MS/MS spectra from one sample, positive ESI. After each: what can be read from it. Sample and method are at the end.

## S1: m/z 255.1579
strong (>30%): 195.137 [C12H19O2+ (loss of C2H4O2)] 255.156 [C14H23O4+ precursor]
medium (5-30%): 109.103 [C8H13+] 123.114 125.062 125.095 [C8H13O+] 127.074 [C7H11O2+] 137.094 139.074 [C8H11O2+] 151.148 [C11H19+] 153.091 [C9H13O2+] 163.079 175.126 194.169 196.143 213.006 221.131 237.149 [C14H21O3+ (loss of H2O)]
-> Ion C14H23O4+, likely [M+H]+ of C14H22O4; structure open. This scan alone may not settle the call. Confidence 0.73. Retention 3.6 min.

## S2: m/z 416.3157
strong (>30%): 76.040 [C2H6NO2+] 323.267 341.286 [C24H37O+ (loss of C2H5NO2)] 416.312 [C26H42NO3+ precursor]
medium (5-30%): 85.067 [C5H9O+] 99.045 [C5H7O2+] 109.101 [C8H13+] 147.117 [C11H15+] 172.097 [C8H14NO3+] 180.149 187.160 215.178 [C16H23+] 222.193 229.198 240.162 [C13H22NO3+] 253.190 392.145 414.251
-> Likely Glycolithocholic acid, CC(CCC(=O)NCC(=O)O)C1CCC2C3CCC4CC(O)CCC4(C)C3CCC12C or a close isomer (C26H43NO4, [M+H-H2O]+). Confidence 0.73. Retention 3.7 min.
Ranked candidates for C26H43NO4 [M+H-H2O]+: Glycolithocholic acid, CC(CCC(=O)NCC(=O)O)C1CCC2C3CCC4CC(O)CCC4(C)C3CCC12C, p=28%; none of these, p=72%

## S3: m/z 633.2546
strong (>30%): 633.259 [C33H37N4O9+ precursor]
medium (5-30%): 283.107 [C16H15N2O3+] 299.135 300.148 [C20H18N3+] 327.130 [C13H19N4O6+] 429.159
weak (<5%): 160.078 206.932 227.117 [C14H15N2O+] 269.131 296.109 301.117 310.201 [C17H28NO4+] 315.117 317.104 427.225 570.239 571.250
-> Best ion formula, uncertain: C33H37N4O9+. The call may need more than this one scan. Confidence 0.57. Retention 3.7 min.

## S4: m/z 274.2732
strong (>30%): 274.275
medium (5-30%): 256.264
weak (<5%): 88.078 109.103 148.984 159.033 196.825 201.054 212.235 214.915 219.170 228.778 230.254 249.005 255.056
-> Ion C16H36NO2+, likely [M+H]+ of C16H35NO2; structure open. Retention 3.7 min.

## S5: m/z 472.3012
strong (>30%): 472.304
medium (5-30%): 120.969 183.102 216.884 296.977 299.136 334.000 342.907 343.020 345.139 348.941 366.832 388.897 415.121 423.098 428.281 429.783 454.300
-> Composition C26H43NNaO5+; not identified further. Another ion of the same compound would help confirm this. Retention 3.7 min.

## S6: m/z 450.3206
strong (>30%): 414.301 [C26H40NO3+ (loss of 2 H2O)] 415.303
medium (5-30%): 121.099 189.168 203.180 [C15H23+] 229.198 321.256 [C24H33+] 339.268 [C24H35O+] 416.303 432.313 [C26H42NO4+ (loss of H2O)] 433.307
weak (<5%): 177.161 189.125 211.145 245.188 322.254 340.278 417.311
-> [M+H]+ of C26H43NO5; best candidate, uncertain: glycodeoxycholic acid, CC(CCC(=O)NCC(=O)O)C1CCC2C3CCC4CC(O)CCC4(C)C3CC(O)C12C. This scan alone may not settle the call. Confidence 0.52. Retention 3.8 min.
Ranked candidates for C26H43NO5 [M+H]+: glycodeoxycholic acid, CC(CCC(=O)NCC(=O)O)C1CCC2C3CCC4CC(O)CCC4(C)C3CC(O)C12C, p=52%; Glycohyodeoxycholic acid, CC(CCC(=O)NCC(=O)O)C1CCC2C3CC(O)C4CC(O)CCC4(C)C3CCC12C, p=7%; CC(CCC(=O)NCC(=O)O)C1CCC2C3C(O)CC4C(O)CCCC4(C)C3CCC12C, p=4%; none of these, p=37%

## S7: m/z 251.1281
strong (>30%): 209.115 [C12H17O3+ (loss of C2H2O)]
medium (5-30%): 89.864 123.043 [C7H7O2+] 135.045 [C8H7O2+] 140.042 170.018 210.119 211.124
weak (<5%): 209.078 223.132 235.001 251.128 [C14H19O4+ precursor]
-> Composition C14H19O4+; not identified further. This scan alone may not settle the call. Confidence 0.97. Retention 3.8 min.
Ranked candidates for C14H20O5 [M+H-H2O]+: CCCCCc1oc(CCC(=O)O)c(C(=O)O)c1C, p=23%; none of these, p=77%

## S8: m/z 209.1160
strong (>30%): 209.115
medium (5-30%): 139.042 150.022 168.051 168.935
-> Best ion formula, uncertain: C12H17O3+. This scan alone may not settle the call. Retention 3.8 min.

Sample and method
Sample origin: Homo sapiens
Instrument: maXis
Preparation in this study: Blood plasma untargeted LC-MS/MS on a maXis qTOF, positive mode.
Material: blood plasma
Time: 030 min after dosing
Clinical group: before antibiotics
Treatment: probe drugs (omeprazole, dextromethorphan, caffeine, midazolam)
Method: LC-MS/MS positive mode maXis
Project: INN - Drug Metabolism Blood
